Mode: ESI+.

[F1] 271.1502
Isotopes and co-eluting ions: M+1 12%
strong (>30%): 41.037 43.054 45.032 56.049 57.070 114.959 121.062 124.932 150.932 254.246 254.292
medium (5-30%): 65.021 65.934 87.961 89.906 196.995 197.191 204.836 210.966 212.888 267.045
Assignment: By mass alone: 57.070 C4H9+, 56.049 C3H6N+, 43.054 C3H7+. Observed at 26.1 min. CE 20.

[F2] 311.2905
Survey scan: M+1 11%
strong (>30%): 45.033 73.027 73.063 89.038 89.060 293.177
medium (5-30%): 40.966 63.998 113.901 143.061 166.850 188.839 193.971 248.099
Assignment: Candidate ion formulas, none certain: C20H39O2+ 0.50. By mass alone: 89.060 C4H9O2+, 73.027 C3H5O2+, 45.033 C2H5O+. Observed at 26.0 min. CE 20.

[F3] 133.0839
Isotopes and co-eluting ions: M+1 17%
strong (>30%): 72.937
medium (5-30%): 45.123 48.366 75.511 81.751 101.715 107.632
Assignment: Best ion formula, uncertain: C6H13O3+. A better scan would help confirm this. Some main peaks are unassigned, so the spectrum may be mixed. Observed at 26.1 min. CE 20.

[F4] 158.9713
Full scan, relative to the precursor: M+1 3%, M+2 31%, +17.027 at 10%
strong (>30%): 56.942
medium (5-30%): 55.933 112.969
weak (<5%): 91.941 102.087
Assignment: Likely inorganic or metal-containing ion. Observed at 26.1 min. CE 20.

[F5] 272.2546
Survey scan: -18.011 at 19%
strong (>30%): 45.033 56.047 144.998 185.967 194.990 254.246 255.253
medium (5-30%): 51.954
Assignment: Precursor loses H2O to 254.246. By mass alone: 45.033 C2H5O+. Observed at 26.1 min. CE 20.

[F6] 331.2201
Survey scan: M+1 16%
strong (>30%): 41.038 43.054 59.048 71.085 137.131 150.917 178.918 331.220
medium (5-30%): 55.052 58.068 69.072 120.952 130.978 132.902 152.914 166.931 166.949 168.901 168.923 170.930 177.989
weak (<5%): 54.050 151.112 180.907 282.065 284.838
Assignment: By mass alone: 59.048 C3H7O+, 43.054 C3H7+, 41.038 C3H5+. Observed at 26.0 min. CE 20.

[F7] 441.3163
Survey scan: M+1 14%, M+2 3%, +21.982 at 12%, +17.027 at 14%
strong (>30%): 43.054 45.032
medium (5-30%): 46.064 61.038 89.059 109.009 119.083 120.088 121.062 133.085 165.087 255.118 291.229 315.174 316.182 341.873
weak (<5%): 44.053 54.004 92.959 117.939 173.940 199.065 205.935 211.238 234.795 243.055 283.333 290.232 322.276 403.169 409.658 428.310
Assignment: By mass alone: 46.064 C2H8N+, 45.032 C2H5O+, 43.054 C3H7+. Observed at 26.0 min. CE 20.

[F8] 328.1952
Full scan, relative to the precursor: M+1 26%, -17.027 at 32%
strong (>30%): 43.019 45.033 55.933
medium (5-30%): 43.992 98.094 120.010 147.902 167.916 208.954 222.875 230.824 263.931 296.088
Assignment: By mass alone: 98.094 C6H12N+, 45.033 C2H5O+, 43.019 C2H3O+. Observed at 26.1 min. CE 20.

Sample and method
Source: Homo sapiens
Instrument: Bruker TIMS tof MS
Preparation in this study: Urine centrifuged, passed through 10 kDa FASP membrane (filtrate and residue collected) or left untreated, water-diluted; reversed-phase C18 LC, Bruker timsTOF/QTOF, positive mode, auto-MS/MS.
Sample: material: urine; extract: FASP filtrate; chromatography: Reversed phase; Bruker Intensity Solo 1.8 C18-2 (2.1 × 100 mm 1.8 μm 90 Å); sample source: Urine; factor: Metabolite peak Area
Project: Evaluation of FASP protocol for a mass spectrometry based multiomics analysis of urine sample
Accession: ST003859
